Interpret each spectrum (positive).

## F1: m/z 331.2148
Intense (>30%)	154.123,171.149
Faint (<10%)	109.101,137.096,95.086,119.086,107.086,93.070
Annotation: By mass alone: 171.149 C9H19N2O+, 154.123 C9H16NO+, 109.101 C8H13+. Tentative formulas, best first: C17H32ClN2O2+ (95% of fragment height). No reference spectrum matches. Observed at 513 s.

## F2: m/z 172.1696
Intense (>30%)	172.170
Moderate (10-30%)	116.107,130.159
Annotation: Neutral losses: C2H2O to 130.159, C4H8 to 116.107. Likely formula C10H21NO ([M+H]+, ion C10H22NO+). Class: Carboxylic acids and derivatives. Confidence 0.99. Observed at 513 s.
Ranked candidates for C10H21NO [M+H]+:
  N,N-Dibutylacetamide, CCCCN(CCCC)C(C)=O: 0.39
  other: 0.61

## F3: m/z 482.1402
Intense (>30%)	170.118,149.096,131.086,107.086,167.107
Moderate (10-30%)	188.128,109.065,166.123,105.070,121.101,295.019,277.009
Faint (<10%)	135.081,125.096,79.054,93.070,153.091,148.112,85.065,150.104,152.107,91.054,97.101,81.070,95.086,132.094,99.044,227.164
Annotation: By mass alone: 170.118 C9H16NO2+, 167.107 C10H15O2+, 166.123 C10H16NO+, 149.096 C10H13O+, 131.086 C10H11+, 109.065 C7H9O+, 107.086 C8H11+, 105.070 C8H9+. Tentative formulas, best first: C20H24N3O11+ (100% of fragment height). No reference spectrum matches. Observed at 515 s.

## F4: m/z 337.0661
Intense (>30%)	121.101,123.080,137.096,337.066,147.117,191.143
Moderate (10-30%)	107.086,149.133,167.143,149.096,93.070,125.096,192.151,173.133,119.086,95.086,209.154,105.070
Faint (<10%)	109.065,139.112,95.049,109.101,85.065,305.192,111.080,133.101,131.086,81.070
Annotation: By mass alone: 125.096 C8H13O+, 123.080 C8H11O+, 121.101 C9H13+, 119.086 C9H11+, 107.086 C8H11+, 105.070 C8H9+, 95.086 C7H11+, 93.070 C7H9+. No confident formula. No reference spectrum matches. Observed at 523 s.

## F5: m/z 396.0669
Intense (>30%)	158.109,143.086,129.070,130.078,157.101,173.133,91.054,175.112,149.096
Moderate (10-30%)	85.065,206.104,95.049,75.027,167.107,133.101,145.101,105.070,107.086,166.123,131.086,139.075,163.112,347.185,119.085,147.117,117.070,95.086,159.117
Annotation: By mass alone: 173.133 C13H17+, 157.101 C12H13+, 149.096 C10H13O+, 143.086 C11H11+, 129.070 C10H9+, 95.049 C6H7O+, 91.054 C7H7+, 85.065 C5H9O+. Often a marker: 91.054 (benzyl or tropylium); isomers are possible. Tentative formulas, best first: C11H20NNaO11P+ (91% of fragment height). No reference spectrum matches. Observed at 523 s.

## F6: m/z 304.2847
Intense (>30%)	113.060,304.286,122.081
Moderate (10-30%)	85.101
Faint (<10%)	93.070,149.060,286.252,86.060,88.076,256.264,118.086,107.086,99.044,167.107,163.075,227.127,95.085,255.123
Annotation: Tentative composition C17H38NO3+. Confidence 0.55. Observed at 524 s.
Ranked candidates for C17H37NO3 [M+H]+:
  N,N-bis(2-hydroxyethyl)tridecan-1-amine oxide, CCCCCCCCCCCCC[N+]([O-])(CCO)CCO: 0.44
  other: 0.56

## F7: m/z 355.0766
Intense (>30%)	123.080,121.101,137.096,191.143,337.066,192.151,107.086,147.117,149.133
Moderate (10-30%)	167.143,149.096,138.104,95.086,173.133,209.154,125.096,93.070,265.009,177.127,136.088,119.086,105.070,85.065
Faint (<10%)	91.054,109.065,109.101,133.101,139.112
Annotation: Neutral losses: H2O to 337.066. By mass alone: 149.133 C11H17+, 149.096 C10H13O+, 147.117 C11H15+, 137.096 C9H13O+, 123.080 C8H11O+, 121.101 C9H13+, 107.086 C8H11+, 95.086 C7H11+. Tentative formulas, best first: C17H20ClO4S+ (96% of fragment height). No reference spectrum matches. Observed at 525 s.

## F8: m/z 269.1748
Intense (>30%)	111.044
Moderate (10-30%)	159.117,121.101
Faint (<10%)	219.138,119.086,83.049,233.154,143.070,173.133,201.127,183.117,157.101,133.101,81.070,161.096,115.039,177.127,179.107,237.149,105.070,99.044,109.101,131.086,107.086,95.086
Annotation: Likely formula C15H24O4 ([M+H]+, ion C15H25O4+). Confidence 0.75. Observed at 526 s.

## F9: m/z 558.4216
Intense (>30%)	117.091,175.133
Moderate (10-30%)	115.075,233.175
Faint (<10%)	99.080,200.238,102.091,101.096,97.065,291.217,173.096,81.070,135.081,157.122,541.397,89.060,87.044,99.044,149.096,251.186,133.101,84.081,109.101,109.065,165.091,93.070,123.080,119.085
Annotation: Tentatively PPG (9), CC(O)COC(C)COC(C)COC(C)COC(C)COC(C)COC(C)COC(C)COC(C)CO (C27H56O10, [M+NH4]+). Class: Organooxygen compounds. Confidence 0.65. Observed at 527 s.
Ranked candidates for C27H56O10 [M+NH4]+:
  PPG (9), CC(O)COC(C)COC(C)COC(C)COC(C)COC(C)COC(C)COC(C)COC(C)CO: 0.65
  other: 0.35

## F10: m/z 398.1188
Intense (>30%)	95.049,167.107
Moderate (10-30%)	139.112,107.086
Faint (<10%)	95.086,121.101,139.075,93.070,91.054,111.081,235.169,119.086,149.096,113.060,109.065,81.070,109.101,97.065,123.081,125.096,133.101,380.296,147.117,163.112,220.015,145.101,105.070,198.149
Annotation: Tentative formulas, best first: C25H17FNO3+ (97% of fragment height); C16H20N3O9+ (97% of fragment height). If C25H17FNO3+: assigned ions: 95.049 C6H7O+, 93.070 C7H9+. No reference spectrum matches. Observed at 531 s.

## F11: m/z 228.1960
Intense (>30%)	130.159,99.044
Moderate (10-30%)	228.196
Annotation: Likely formula C13H25NO2 ([M+H]+, ion C13H26NO2+). Confidence 0.90. Observed at 532 s.
Ranked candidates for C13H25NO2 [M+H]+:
  N-octyl-4-oxopentanamide, CCCCCCCCNC(=O)CCC(C)=O: 0.35
  other: 0.65

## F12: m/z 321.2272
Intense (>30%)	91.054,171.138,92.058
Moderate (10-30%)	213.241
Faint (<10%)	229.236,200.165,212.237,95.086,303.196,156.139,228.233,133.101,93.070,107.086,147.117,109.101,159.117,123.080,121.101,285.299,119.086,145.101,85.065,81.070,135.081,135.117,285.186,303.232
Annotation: Likely formula C16H32O6 ([M+H]+, ion C16H33O6+). A better scan would help confirm this. Confidence 0.92. Observed at 536 s.
Ranked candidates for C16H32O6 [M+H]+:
  2-[2-[2-(2-hydroxyethoxy)ethoxy]ethoxy]ethyl octanoate, CCCCCCCC(=O)OCCOCCOCCOCCO: 0.10
  other: 0.90

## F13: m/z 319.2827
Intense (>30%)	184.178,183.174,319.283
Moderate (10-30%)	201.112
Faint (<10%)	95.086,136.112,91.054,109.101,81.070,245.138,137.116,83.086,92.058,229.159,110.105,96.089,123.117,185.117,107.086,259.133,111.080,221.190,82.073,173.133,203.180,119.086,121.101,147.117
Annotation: The ion is C21H36NO+. What was isolated is the M+1 isotope of that ion. Observed at 539 s.

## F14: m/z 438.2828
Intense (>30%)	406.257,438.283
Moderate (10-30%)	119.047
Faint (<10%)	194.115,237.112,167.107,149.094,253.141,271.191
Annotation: Neutral losses: CH4O to 406.257. Fragment formulas: 406.257 C21H37NNaO5+, 194.115 C9H17NNaO2+, 119.047 C6H8NaO+. Tentative composition C22H41NNaO6+. Confidence 0.53. Observed at 541 s.

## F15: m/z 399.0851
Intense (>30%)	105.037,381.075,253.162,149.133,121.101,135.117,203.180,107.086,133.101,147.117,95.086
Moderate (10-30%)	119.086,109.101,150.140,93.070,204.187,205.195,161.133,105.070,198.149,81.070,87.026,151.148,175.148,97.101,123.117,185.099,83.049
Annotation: Neutral losses: H2O to 381.075. By mass alone: 149.133 C11H17+, 147.117 C11H15+, 135.117 C10H15+, 133.101 C10H13+, 121.101 C9H13+, 119.086 C9H11+, 107.086 C8H11+, 95.086 C7H11+. No confident formula. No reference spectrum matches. Observed at 542 s.

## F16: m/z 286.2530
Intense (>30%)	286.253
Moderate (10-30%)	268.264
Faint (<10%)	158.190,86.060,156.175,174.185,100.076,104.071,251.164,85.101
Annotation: By mass alone: 156.175 C10H22N+, 86.060 C4H8NO+. No confident formula. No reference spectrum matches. Observed at 545 s.

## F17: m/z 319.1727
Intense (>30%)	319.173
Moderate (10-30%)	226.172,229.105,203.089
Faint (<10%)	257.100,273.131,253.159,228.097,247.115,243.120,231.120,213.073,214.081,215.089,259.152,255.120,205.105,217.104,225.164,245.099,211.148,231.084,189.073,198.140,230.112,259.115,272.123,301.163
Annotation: Neutral losses: H2O to 301.163, C2H6O to 273.131, C2H4O2 to 259.152. Tentative formulas, best first: C19H27O2S+ (95% of fragment height). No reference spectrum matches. Observed at 546 s.

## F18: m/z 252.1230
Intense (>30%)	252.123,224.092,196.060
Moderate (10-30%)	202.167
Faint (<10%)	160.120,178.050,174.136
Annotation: Neutral losses: C2H4 to 224.092, C4H8 to 196.060. [M+H]+ of C13H17NO4, probably CCOC(=O)c1cc(C(=O)OCC)c(C)nc1C. Class: Pyridines and derivatives. Confidence 0.73. Observed at 547 s.
Ranked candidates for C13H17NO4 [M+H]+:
  CCOC(=O)c1cc(C(=O)OCC)c(C)nc1C: 0.73
  diethyl 2-ethylpyridine-3,5-dicarboxylate, CCOC(=O)c1cnc(CC)c(C(=O)OCC)c1: 0.08
  other: 0.19

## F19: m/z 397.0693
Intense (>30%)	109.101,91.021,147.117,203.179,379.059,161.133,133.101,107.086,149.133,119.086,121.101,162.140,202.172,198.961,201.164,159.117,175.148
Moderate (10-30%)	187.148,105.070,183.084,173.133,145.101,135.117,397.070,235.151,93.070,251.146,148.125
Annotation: Neutral losses: H2O to 379.059. By mass alone: 161.133 C12H17+, 149.133 C11H17+, 147.117 C11H15+, 133.101 C10H13+, 121.101 C9H13+, 119.086 C9H11+, 109.101 C8H13+, 107.086 C8H11+. Tentative formulas, best first: C16H22BrN4OS+ (94% of fragment height). Top candidate: [M+H]+ of C16H21BrN4OS. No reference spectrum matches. Observed at 549 s.

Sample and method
Source given for the study: environmental samples
MS platform: Q Exactive
Study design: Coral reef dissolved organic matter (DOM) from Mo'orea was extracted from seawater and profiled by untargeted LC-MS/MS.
Material: seawater DOM (PPL extract)
Setting: coral reef, Mo'orea
Method: Q Exactive LC-MS/MS, PPL extract
Data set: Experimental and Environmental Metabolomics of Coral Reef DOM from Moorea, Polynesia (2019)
